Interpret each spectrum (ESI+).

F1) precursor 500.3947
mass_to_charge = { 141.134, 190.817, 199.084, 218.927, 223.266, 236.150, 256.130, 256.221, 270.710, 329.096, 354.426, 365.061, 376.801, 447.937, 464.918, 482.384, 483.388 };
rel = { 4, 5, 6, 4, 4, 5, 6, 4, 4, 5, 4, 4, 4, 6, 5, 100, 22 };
label = ["", "", "", "", "", "C10H22NO5+", "", "", "", "", "", "", "", "", "", "C28H52NO5+ (loss of H2O)", ""]
-> Likely formula C28H53NO6 ([M+H]+, ion C28H54NO6+). Eluted at 33.5 min.

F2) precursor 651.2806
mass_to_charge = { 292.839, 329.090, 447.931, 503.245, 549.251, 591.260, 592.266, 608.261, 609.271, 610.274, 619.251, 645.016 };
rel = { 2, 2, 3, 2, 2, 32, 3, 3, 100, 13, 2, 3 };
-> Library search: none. Formula: undetermined. Neutral losses: C2H2O to 609.271, C2H4O2 to 591.260. Eluted at 33.5 min.

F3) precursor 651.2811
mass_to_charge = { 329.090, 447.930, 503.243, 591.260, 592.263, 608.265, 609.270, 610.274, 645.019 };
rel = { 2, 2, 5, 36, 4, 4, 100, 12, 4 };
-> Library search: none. Formula: undetermined. Neutral losses: C2H2O to 609.270, C2H4O2 to 591.260. Eluted at 33.7 min.

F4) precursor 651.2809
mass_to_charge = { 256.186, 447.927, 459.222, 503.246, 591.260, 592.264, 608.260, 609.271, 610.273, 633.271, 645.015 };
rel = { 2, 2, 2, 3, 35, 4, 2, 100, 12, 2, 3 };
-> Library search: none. Formula: undetermined. Neutral losses: C2H2O to 609.271, C2H4O2 to 591.260. Eluted at 33.8 min.

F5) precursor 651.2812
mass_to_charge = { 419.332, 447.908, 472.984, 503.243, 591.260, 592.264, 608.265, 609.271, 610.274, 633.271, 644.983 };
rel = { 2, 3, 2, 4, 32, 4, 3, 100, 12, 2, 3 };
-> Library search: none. Formula candidates: C37H39N4O7+ (score 0.23, explains 53%). Neutral losses: C2H2O to 609.271, C2H4O2 to 591.260. Eluted at 33.8 min.

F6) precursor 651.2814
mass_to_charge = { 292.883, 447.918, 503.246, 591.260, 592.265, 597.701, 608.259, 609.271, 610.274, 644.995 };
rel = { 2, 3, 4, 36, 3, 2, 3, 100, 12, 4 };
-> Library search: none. Formula: undetermined. Neutral losses: C2H2O to 609.271, C2H4O2 to 591.260. Eluted at 33.9 min.

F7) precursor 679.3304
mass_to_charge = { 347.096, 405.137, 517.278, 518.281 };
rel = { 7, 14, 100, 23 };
label = ["C12H20NaO10+", "C15H26NaO11+", "C27H42NaO8+", ""]
-> Likely formula C33H52O13 ([M+Na]+, ion C33H52NaO13+). Eluted at 34.5 min.

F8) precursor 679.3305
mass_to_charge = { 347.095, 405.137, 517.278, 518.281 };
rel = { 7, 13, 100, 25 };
label = ["C12H20NaO10+", "C15H26NaO11+", "C27H42NaO8+", ""]
-> Likely formula C33H52O13 ([M+Na]+, ion C33H52NaO13+). Eluted at 34.5 min.

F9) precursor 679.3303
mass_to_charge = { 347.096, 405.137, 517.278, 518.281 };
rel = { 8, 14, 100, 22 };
label = ["C12H20NaO10+", "C15H26NaO11+", "C27H42NaO8+", ""]
-> Likely formula C33H52O13 ([M+Na]+, ion C33H52NaO13+). Eluted at 34.6 min.

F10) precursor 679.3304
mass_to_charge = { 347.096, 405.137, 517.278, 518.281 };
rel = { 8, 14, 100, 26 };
label = ["C12H20NaO10+", "C15H26NaO11+", "C27H42NaO8+", ""]
-> Likely formula C33H52O13 ([M+Na]+, ion C33H52NaO13+). Eluted at 34.6 min.

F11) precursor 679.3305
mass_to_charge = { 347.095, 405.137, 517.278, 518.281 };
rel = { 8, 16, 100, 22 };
label = ["C12H20NaO10+", "C15H26NaO11+", "C27H42NaO8+", ""]
-> Likely formula C33H52O13 ([M+Na]+, ion C33H52NaO13+). Eluted at 34.7 min.

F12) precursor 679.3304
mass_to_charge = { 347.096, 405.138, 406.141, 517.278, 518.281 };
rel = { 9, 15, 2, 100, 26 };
label = ["C12H20NaO10+", "C15H26NaO11+", "", "C27H42NaO8+", ""]
-> Likely formula C33H52O13 ([M+Na]+, ion C33H52NaO13+). Eluted at 34.7 min.

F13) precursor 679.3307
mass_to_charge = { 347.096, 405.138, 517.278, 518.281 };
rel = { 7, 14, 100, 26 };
label = ["C12H20NaO10+", "C15H26NaO11+", "C27H42NaO8+", ""]
-> Likely formula C33H52O13 ([M+Na]+, ion C33H52NaO13+). Eluted at 34.8 min.

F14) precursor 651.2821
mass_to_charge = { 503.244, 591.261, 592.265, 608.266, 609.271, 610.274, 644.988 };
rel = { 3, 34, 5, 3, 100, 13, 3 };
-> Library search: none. Formula: undetermined. Neutral losses: C2H2O to 609.271, C2H4O2 to 591.261. Eluted at 35.2 min.

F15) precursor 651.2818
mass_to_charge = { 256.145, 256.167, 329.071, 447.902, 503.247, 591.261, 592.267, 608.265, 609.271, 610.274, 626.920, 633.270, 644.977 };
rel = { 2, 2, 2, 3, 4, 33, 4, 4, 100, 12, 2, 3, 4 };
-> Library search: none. Formula candidates: C37H39N4O7+ (score 0.24, explains 64%). Neutral losses: C2H2O to 609.271, C2H4O2 to 591.261. Eluted at 35.3 min.

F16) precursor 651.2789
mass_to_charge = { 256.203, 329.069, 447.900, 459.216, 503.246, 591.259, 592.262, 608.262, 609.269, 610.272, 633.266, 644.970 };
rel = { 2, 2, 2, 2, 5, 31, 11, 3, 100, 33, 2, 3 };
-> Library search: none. Formula: undetermined. Neutral losses: C2H2O to 609.269, C2H4O2 to 591.259. Eluted at 35.5 min.

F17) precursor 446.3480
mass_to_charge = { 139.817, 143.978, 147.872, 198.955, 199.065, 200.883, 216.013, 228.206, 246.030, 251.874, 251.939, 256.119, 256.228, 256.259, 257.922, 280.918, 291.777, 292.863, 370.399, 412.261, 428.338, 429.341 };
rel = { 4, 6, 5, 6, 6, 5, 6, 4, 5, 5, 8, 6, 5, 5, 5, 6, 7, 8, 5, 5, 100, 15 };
label = ["", "", "", "", "", "", "", "", "", "", "", "", "", "", "", "", "", "", "", "", "C24H46NO5+ (loss of H2O)", ""]
-> Tentative composition C24H48NO6+. Eluted at 36.7 min.

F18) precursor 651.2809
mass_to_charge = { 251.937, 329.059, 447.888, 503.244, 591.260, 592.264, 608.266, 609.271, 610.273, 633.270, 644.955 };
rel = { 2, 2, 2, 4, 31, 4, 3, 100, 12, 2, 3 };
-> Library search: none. Formula: undetermined. Neutral losses: C2H2O to 609.271, C2H4O2 to 591.260. Eluted at 36.7 min.

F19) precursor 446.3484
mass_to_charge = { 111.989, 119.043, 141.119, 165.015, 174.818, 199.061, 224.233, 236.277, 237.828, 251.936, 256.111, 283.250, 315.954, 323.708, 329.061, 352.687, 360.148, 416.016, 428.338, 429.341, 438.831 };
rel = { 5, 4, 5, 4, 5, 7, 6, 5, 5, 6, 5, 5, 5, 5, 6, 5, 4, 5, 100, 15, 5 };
label = ["", "", "", "", "", "C9H11O5+", "", "", "", "", "", "", "", "", "", "", "", "", "C24H46NO5+ (loss of H2O)", "", ""]
-> Tentative composition C24H48NO6+. A better scan would help confirm this. Eluted at 36.8 min.

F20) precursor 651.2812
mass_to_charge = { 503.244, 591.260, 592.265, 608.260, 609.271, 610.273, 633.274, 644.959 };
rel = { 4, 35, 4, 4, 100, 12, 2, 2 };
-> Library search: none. Formula: undetermined. Neutral losses: C2H2O to 609.271, C2H4O2 to 591.260. Eluted at 36.9 min.

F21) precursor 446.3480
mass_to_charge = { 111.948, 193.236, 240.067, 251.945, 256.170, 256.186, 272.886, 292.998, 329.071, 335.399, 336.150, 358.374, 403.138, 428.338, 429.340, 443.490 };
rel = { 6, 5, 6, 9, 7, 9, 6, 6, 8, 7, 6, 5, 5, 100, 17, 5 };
label = ["", "", "", "", "", "", "", "", "", "", "", "", "", "C24H46NO5+ (loss of H2O)", "", ""]
-> Tentative composition C24H48NO6+. Eluted at 36.9 min.

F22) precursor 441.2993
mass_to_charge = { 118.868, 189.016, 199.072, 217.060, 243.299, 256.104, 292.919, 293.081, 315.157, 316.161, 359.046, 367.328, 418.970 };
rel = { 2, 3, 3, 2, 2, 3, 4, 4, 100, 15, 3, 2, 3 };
label = ["", "", "", "", "", "", "", "", "C17H24NaO4+", "", "", "", ""]
-> Likely Diisononyl phthalate, CC(C)CCCCCCOC(=O)c1ccccc1C(=O)OCCCCCCC(C)C or a close isomer (C26H42O4, [M+Na]+). Likely class: Benzene and substituted derivatives. Eluted at 37.5 min.
Structure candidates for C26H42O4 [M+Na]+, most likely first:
  Diisononyl phthalate, CC(C)CCCCCCOC(=O)c1ccccc1C(=O)OCCCCCCC(C)C: 38%
  Bis(3,5,5-trimethylhexyl) phthalate, CC(CCOC(=O)c1ccccc1C(=O)OCCC(C)CC(C)(C)C)CC(C)(C)C: 10%
  Di(2,6-dimethyl-4-heptyl) phthalate, CC(C)CC(CC(C)C)OC(=O)c1ccccc1C(=O)OC(CC(C)C)CC(C)C: 6%
  bis(2,4-dimethylheptyl) benzene-1,2-dicarboxylate, CCCC(C)CC(C)COC(=O)c1ccccc1C(=O)OCC(C)CC(C)CCC: 6%
  Dinonyl phthalate, CCCCCCCCCOC(=O)c1ccccc1C(=O)OCCCCCCCCC: 5%
  not listed: 35%

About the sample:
Source: Laminaria hyperborea
Acquired on: LTQ Orbitrap
Study design: Comparative untargeted metabolomics of ethyl acetate extracts from seven seaweeds and many microalgal strains from a culture collection, to explore chemical diversity across algal groups. A second analysis compares strains within genera, including four Dunaliella tertiolecta strains from different environments.
Extract: ethyl acetate
Material: seaweed tissue extract
Title: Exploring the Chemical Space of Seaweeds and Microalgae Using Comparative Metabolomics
